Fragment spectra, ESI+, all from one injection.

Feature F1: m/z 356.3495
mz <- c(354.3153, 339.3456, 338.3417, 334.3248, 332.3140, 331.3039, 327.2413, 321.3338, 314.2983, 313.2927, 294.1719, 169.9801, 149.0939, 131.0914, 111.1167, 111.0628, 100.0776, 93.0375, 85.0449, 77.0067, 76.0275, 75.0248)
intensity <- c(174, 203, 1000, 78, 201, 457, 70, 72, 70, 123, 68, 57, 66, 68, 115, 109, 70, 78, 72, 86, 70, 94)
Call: The ion is C22H46NO2+. A better scan would help confirm this. RT 7.1 min.

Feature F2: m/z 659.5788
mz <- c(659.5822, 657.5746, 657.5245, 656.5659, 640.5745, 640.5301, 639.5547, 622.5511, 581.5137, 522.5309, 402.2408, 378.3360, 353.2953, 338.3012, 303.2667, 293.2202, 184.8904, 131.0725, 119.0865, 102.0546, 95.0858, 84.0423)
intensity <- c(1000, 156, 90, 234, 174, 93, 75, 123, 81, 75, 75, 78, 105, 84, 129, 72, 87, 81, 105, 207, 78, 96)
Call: Small ions: 102.0546 C4H8NO2+, 95.0858 C7H11+. No formula scored well. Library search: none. RT 6.9 min.

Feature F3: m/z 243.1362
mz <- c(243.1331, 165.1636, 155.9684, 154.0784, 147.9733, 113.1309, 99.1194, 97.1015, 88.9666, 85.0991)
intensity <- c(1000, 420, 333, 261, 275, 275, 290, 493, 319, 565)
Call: Tentative composition C14H20NaO2+. A better scan would help confirm this. RT 5.8 min.

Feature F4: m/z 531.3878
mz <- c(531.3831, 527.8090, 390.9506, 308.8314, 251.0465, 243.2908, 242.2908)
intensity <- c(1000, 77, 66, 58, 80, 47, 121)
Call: Tentative composition C27H56NaO8+. This ion alone may not settle the call. RT 6.7 min.

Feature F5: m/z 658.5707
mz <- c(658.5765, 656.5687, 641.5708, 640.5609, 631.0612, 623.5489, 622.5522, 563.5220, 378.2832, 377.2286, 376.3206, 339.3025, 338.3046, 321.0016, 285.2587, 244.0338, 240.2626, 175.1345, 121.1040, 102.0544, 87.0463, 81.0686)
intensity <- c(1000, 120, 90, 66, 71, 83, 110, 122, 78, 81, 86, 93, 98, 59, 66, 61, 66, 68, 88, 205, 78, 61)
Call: Losses from the precursor: H2O to 640.5609. Small ions: 102.0544 C4H8NO2+. No formula scored well. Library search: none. RT 7.0 min.

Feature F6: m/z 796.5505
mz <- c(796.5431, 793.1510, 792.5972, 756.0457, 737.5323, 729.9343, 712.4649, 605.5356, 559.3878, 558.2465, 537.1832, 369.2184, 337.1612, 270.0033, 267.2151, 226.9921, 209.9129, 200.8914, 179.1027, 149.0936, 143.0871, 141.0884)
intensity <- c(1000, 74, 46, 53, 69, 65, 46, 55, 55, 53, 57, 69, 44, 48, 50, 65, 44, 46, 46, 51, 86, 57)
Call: Tentative composition C42H80NNaO9P+. This ion alone may not settle the call. RT 5.9 min.

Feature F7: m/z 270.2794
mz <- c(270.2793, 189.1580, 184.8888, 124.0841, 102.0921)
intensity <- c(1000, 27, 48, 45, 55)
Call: C17H36NO+; most likely C17H35NO as [M+H]+. No structure assigned. RT 7.7 min.

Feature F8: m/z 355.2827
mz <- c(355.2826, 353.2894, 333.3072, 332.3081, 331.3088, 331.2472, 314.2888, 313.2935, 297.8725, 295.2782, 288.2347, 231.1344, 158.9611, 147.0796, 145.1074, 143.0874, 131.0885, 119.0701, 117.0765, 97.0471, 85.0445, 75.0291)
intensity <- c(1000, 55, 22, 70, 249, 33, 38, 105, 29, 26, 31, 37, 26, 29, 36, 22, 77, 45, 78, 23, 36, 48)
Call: Tentative composition C21H39O4+. A better scan would help confirm this. RT 6.8 min.

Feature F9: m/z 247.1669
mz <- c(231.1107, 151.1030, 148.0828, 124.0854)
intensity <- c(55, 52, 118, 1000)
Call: Tentative composition C12H19N6+. A better scan would help confirm this. RT 6.7 min.

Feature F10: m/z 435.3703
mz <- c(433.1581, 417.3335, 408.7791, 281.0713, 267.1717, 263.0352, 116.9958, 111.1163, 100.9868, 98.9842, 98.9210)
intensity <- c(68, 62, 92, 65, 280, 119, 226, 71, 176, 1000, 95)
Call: Tentative composition C24H51O6+. A better scan would help confirm this. Some main peaks are unassigned, so the spectrum may be mixed. RT 7.5 min.

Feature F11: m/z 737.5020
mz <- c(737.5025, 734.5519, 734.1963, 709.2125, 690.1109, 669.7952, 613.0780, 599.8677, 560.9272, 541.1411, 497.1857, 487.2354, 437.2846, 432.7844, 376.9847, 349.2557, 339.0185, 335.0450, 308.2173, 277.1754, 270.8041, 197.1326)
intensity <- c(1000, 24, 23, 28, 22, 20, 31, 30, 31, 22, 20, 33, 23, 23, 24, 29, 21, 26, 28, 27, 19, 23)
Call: Tentative composition C36H74NaO13+. This ion alone may not settle the call. RT 5.6 min.

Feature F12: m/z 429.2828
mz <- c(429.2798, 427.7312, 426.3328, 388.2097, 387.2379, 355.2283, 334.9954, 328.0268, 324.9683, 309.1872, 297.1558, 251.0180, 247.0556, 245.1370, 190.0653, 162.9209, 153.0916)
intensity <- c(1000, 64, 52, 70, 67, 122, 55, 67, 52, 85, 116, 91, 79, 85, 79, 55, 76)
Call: Tentative composition C21H42NaO7+. This ion alone may not settle the call. RT 5.0 min.

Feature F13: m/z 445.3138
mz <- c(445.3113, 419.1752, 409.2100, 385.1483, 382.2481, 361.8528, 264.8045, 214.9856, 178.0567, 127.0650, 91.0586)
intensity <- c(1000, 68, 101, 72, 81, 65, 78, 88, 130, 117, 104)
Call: Tentative composition C22H46NaO7+. This ion alone may not settle the call. RT 5.7 min.

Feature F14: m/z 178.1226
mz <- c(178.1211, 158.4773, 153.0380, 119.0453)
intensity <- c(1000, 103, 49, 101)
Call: The ion is C11H16NO+. A better scan would help confirm this. RT 5.5 min.

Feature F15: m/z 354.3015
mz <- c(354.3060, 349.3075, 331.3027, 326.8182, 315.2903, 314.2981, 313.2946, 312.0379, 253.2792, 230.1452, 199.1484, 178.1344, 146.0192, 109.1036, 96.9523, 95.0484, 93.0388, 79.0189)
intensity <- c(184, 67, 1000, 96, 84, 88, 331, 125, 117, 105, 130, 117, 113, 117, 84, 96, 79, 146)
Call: Tentative composition C21H40NO3+. A better scan would help confirm this. Some main peaks are unassigned, so the spectrum may be mixed. RT 6.9 min.

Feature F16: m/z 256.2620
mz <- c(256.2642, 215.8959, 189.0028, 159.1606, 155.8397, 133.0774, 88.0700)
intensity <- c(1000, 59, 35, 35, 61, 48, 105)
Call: The ion is C16H34NO+. A better scan would help confirm this. RT 7.1 min.

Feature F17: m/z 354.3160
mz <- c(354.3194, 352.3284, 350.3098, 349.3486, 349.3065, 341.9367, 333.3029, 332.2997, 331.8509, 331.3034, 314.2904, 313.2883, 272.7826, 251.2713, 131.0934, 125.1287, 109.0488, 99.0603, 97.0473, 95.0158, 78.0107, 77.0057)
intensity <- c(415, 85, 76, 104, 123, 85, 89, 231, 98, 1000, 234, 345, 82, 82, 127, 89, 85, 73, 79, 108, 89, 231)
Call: Small ions: 109.0488 C3H9O4+. No formula scored well. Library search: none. RT 7.2 min.

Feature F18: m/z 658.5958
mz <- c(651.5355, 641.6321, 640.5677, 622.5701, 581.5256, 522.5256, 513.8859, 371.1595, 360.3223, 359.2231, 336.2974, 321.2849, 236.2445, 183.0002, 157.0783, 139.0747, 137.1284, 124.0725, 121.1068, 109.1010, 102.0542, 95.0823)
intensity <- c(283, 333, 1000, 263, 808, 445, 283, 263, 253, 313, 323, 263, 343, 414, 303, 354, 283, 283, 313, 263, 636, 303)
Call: Small ions: 109.1010 C8H13+, 102.0542 C4H8NO2+. No formula scored well. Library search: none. RT 7.0 min.

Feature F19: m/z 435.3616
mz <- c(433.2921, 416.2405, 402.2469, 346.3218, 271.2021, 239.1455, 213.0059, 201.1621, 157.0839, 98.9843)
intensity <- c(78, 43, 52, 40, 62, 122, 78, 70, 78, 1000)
ion <- c(NA, NA, NA, NA, NA, NA, NA, "C15H21+", NA, "H4O4P+")
Call: C24H52O4P+; most likely C24H51O4P as [M+H]+. No structure assigned. Likely class: Organic phosphoric acids and derivatives. A better scan would help confirm this. RT 7.3 min.
Possible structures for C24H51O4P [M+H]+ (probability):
  Tris(2-ethylhexyl)phosphate, CCCCC(CC)COP(=O)(OCC(CC)CCCC)OCC(CC)CCCC, p=0.35
  didodecyl hydrogen phosphate, CCCCCCCCCCCCOP(=O)(O)OCCCCCCCCCCCC, p=0.04
  trioctyl phosphate, CCCCCCCCOP(=O)(OCCCCCCCC)OCCCCCCCC, p=0.04
  not listed, p=0.57

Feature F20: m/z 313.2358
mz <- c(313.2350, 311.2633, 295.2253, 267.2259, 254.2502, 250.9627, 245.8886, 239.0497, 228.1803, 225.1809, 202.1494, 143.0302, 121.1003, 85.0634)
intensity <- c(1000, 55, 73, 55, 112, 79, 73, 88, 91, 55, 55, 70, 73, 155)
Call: The ion is C18H33O4+. A better scan would help confirm this. RT 5.7 min.

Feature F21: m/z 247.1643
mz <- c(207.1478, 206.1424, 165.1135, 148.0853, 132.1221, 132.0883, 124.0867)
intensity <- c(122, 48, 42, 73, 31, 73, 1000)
ion <- c("C10H17N5+•", NA, "C8H13N4+", NA, NA, NA, "C6H10N3+")
Call: Tentative composition C12H19N6+. RT 7.6 min.

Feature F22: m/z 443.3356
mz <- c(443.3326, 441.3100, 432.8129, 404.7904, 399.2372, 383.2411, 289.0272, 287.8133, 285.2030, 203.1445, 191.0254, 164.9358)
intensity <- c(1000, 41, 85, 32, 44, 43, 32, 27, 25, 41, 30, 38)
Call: Tentative composition C23H48NaO6+. This ion alone may not settle the call. RT 6.8 min.

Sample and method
MS platform: maXis
Study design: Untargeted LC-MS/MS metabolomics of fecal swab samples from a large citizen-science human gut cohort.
Sample: run type: blank
Study: AmericanGut3K dataset
